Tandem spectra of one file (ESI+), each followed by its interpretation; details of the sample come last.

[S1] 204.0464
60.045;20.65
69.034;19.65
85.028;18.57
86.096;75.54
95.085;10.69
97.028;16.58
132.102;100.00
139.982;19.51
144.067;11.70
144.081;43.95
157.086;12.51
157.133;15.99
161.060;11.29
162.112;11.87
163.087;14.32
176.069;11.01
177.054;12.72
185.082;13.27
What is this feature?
Small ions: 144.081 C10H10N+, 60.045 C2H6NO+. No formula scored well. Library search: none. RT = 0.6 min

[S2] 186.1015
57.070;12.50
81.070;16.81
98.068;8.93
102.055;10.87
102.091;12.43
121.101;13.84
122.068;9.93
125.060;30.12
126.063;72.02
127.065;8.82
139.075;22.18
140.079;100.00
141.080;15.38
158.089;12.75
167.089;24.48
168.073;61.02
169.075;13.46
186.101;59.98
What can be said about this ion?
Small ions: 139.075 C8H11O2+, 125.060 C7H9O2+, 121.101 C9H13+, 81.070 C6H9+, 57.070 C4H9+. No formula scored well. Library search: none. RT = 3.3 min

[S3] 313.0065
139.073;5.41
190.062;11.99 [C11H10O3+•]
268.980;100.00 [C11H10BrO3+]
269.984;6.85
294.996;4.67 [C13H12BrO3+]
313.006;90.58 [C13H14BrO4+ (precursor)]
Annotation?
C13H14BrO4+; most likely C13H13BrO4 as [M+H]+. No structure assigned. RT = 3.9 min.
Possible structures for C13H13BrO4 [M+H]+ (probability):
- CC(CC=O)c1c(Br)cc(C=O)c2c1OCCO2 (0.34)
- COc1ccc(Br)c2cc(C3(C)OCCO3)oc12 (0.20)
- CC(CC=O)c1cc(Br)c(C=O)c2c1OCCO2 (0.08)
- none of these (0.38)

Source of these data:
Organism: Alternaria
Acquired on: Q Exactive
This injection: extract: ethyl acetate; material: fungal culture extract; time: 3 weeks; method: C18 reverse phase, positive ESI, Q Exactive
Study: Chemical and Genetic Fungal Diversity
Keywords: LCMS, ALTERNARIA
MassIVE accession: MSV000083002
